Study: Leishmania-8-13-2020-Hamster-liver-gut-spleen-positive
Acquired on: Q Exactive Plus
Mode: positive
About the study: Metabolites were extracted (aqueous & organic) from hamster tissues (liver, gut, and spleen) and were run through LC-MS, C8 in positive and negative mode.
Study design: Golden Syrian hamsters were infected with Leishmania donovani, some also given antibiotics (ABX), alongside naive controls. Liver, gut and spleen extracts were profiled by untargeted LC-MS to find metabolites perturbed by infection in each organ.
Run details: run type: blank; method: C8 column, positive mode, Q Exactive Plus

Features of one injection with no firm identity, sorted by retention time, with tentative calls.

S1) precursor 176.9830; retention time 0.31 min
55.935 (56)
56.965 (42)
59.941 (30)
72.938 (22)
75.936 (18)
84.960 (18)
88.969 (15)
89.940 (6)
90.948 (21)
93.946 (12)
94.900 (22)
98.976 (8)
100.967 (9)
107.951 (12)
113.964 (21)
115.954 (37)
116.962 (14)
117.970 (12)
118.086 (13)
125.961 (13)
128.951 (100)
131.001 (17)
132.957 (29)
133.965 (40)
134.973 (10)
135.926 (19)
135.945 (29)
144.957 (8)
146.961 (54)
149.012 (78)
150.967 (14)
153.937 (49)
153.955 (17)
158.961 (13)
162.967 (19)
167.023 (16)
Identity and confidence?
Reads as inorganic or metal-containing ion.

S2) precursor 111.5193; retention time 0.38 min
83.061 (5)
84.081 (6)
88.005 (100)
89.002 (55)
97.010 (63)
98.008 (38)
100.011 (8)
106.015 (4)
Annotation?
Unassigned.

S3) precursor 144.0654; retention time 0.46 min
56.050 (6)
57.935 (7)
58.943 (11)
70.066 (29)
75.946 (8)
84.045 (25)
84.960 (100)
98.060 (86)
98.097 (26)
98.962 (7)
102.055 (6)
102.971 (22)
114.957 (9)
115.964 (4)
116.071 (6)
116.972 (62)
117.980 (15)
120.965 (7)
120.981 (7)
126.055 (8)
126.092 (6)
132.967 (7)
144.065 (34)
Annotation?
The ion is C6H10NO3+.

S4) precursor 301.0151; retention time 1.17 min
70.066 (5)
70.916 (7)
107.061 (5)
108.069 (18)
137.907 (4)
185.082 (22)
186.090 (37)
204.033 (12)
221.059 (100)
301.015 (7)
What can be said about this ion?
Candidate ion formulas, none certain: C10H10ClN4O3S+ (score 0.43, explains 74%). Mass differences fit SO3 to 221.059.

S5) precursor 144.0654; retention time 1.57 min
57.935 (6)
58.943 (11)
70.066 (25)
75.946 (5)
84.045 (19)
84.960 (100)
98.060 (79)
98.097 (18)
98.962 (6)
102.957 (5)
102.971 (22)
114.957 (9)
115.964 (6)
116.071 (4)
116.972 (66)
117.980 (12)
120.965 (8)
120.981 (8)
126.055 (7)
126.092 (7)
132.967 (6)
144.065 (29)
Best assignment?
Ion formula probably C6H10NO3+. This ion alone may not settle the call. Some main peaks are unassigned, so the spectrum may be mixed.

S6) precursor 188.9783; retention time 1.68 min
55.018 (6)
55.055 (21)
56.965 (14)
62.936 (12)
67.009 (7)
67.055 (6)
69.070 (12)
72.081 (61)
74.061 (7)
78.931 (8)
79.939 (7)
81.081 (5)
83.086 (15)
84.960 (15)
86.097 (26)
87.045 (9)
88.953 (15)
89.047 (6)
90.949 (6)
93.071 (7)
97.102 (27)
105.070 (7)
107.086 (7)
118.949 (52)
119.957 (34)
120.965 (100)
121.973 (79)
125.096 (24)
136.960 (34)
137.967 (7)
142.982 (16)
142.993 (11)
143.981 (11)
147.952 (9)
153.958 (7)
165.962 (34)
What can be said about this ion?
Reads as inorganic or metal-containing ion.

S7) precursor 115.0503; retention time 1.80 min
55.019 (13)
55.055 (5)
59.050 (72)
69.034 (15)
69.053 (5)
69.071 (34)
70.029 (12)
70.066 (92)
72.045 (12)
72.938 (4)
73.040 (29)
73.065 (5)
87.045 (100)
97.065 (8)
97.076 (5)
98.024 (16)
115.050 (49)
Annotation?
Likely formula C4H6N2O2 ([M+H]+, ion C4H7N2O2+).

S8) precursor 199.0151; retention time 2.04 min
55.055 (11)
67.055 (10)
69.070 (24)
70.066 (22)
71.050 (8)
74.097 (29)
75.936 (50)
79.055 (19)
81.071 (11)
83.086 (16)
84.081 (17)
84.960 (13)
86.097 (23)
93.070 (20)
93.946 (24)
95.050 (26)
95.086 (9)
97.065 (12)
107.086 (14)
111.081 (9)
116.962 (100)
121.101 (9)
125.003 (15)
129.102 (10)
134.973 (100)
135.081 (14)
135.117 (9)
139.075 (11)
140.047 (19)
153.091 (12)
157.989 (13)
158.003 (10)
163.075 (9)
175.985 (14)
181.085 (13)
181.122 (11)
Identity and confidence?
Fragments with one fitting formula: 95.050 C6H7O+, 79.055 C6H7+, 71.050 C4H7O+, 67.055 C5H7+, 55.055 C4H7+.
